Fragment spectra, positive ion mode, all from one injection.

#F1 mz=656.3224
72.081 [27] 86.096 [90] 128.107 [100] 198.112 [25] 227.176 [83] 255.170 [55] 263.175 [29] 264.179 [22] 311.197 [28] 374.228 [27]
By mass alone: 86.096 C5H12N+, 72.081 C4H10N+. Commonly read as 86.096 (leucine or isoleucine immonium), though other structures fit. It comes off at 101 s.

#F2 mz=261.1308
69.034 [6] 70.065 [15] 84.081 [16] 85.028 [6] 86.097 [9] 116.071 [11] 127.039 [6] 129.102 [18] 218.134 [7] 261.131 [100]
By mass alone: 116.071 C5H10NO2+, 86.097 C5H12N+, 84.081 C5H10N+, 70.065 C4H8N+, 69.034 C4H5O+. Commonly read as 86.097 (leucine or isoleucine immonium), 84.081 (lysine or pipecolate immonium), 70.065 (proline immonium), though other structures fit. It comes off at 101 s.

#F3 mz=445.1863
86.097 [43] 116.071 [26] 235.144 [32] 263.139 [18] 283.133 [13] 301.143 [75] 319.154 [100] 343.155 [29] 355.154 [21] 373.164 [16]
Precursor loses C6H10O5 to 283.133. By mass alone: 116.071 C5H10NO2+, 86.097 C5H12N+. Commonly read as 86.097 (leucine or isoleucine immonium), though other structures fit. Tentative formulas, best first: C25H25N4O4+ (96% of fragment height). It comes off at 103 s.

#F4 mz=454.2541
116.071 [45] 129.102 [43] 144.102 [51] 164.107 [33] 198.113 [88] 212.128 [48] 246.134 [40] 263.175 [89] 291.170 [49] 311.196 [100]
Tentative formulas, best first: C22H36N3O7+ (96% of fragment height). Top candidate: [M+H]+ of C22H35N3O7. Assuming C22H36N3O7+: fragments: 311.196 C16H27N2O4+, 291.170 C16H23N2O3+, 263.175 C15H23N2O2+, 246.134 C11H20NO5+, 212.128 C11H18NO3+, 198.113 C10H16NO3+, 164.107 C10H14NO+, 144.102 C7H14NO2+, 129.102 C6H13N2O+, 116.071 C5H10NO2+. It comes off at 103 s.

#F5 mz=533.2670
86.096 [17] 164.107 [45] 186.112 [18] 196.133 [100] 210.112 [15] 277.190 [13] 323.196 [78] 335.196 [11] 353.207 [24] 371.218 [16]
By mass alone: 86.096 C5H12N+. Commonly read as 86.096 (leucine or isoleucine immonium), though other structures fit. Tentative formulas, best first: C28H41N2O6S+ (100% of fragment height). It comes off at 100 s.

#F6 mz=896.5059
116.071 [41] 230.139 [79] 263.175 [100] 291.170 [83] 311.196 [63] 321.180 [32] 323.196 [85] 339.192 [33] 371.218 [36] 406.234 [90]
By mass alone: 116.071 C5H10NO2+. It comes off at 101 s.

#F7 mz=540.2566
116.071 [58](C5H10NO2+) 150.091 [32](C9H12NO+) 198.113 [27](C10H16NO3+) 214.086 [24](C13H12NO2+) 216.123 [44](C10H18NO4+) 280.118 [30](C14H18NO5+) 313.155 [100](C18H21N2O3+) 341.151 [63] 361.177 [33](C19H25N2O5+) 456.211 [35]
C25H38N3O10+; most likely C25H37N3O10 as [M+H]+. No structure assigned. Likely class: Carboxylic acids and derivatives. Confidence 0.88. It comes off at 102 s.
Chance of each structure for C25H37N3O10 [M+H]+: 11% CC(C)C(NCC(=O)C(O)C(O)C(O)CO)C(=O)NC(Cc1ccc(O)cc1)C(=O)N1CCCC1C(=O)O (in silico); 6% CC(C)C(NC(=O)C(Cc1ccc(O)cc1)NCC(=O)C(O)C(O)C(O)CO)C(=O)N1CCCC1C(=O)O (in silico); 83% none of these

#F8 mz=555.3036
70.065 [31](C4H8N+) 86.097 [8](C5H12N+) 116.071 [13](C5H10NO2+) 128.107 [13](C7H14NO+) 198.112 [7](C10H16NO3+) 213.124 [100](C10H17N2O3+) 216.123 [14](C10H18NO4+) 273.181 [8](C13H25N2O4+) 279.170 [8](C15H23N2O3+) 297.180 [7](C15H25N2O4+)
Ion formula probably C26H43N4O9+. Confidence 0.69. It comes off at 103 s.

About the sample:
Organism or sample type: Homo sapiens
Instrument: Q Exactive
Study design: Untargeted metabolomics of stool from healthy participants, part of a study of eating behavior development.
Method: C18 RP-UHPLC, Q Exactive, positive mode
Extract: ethanol-water (9:1)
Material: stool
Clinical group: healthy
Dataset: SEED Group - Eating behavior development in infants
